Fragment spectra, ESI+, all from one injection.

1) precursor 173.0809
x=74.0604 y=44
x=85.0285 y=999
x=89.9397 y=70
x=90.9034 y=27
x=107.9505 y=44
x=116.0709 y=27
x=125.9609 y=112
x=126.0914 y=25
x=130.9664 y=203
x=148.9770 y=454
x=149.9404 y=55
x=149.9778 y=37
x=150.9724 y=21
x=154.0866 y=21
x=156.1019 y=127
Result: Ion formula probably C8H13O4+. May be an in-source fragment. tR 0.6 min.
Peak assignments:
85.0285: C4H5O2+

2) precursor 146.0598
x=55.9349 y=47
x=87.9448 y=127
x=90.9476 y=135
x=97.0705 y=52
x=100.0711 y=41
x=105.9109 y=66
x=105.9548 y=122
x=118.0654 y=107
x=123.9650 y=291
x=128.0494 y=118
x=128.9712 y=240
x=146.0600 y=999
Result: Ion formula probably C9H8NO+. A better scan would help confirm this. tR 0.8 min.

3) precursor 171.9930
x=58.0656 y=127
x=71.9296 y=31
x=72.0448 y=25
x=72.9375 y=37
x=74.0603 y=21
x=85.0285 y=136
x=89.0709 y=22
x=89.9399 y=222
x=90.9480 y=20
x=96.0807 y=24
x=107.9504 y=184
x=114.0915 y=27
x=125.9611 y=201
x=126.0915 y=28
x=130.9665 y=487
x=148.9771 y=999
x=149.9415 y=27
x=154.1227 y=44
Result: Reads as inorganic or metal-containing ion. tR 0.7 min.

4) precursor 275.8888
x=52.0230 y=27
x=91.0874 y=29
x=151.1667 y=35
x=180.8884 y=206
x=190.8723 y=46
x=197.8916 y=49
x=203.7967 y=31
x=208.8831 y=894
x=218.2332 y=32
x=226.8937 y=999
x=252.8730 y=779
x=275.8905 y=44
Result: Reads as inorganic or metal-containing ion. tR 0.7 min.

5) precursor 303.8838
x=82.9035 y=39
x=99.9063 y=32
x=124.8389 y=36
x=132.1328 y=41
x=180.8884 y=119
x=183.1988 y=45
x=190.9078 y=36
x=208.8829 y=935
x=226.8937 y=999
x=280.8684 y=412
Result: Reads as inorganic or metal-containing ion. tR 0.6 min.

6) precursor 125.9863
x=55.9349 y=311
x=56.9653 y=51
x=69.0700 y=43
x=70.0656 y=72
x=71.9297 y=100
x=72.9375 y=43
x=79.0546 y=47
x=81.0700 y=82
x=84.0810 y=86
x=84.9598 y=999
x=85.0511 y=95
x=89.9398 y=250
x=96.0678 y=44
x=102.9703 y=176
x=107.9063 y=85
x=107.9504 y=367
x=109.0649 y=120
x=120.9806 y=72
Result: Reads as inorganic or metal-containing ion. tR 0.7 min.

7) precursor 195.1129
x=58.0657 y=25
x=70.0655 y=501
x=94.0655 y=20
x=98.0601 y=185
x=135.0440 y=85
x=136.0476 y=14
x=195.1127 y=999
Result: [M+H]+ of C10H14N2O2; a weak lead is O=C1C2CCCN2C(=O)C2CCCN12 or something close to it. tR 0.7 min.
Peak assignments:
195.1127: C10H15N2O2+ (precursor)
135.0440: C8H7O2+
98.0601: C5H8NO+
70.0655: C4H8N+
58.0657: C3H8N+
Chance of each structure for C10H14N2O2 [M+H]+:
O=C1C2CCCN2C(=O)C2CCCN12 (66%)
none of these (34%)

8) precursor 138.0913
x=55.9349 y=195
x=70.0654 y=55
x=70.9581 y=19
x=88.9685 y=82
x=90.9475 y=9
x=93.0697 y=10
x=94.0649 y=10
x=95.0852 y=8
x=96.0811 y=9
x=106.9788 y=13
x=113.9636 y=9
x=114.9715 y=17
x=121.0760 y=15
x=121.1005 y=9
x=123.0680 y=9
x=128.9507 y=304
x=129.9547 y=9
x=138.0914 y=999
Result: Reads as inorganic or metal-containing ion. tR 0.6 min.

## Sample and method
Source: Pseudomonas psychrophila
Instrument: Q Exactive
Preparation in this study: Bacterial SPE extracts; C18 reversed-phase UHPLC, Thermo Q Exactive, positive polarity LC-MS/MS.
Run details: dose: 3 mM; treatment: 3 mM iron added; method: C18 RP, positive, Q Exactive
Data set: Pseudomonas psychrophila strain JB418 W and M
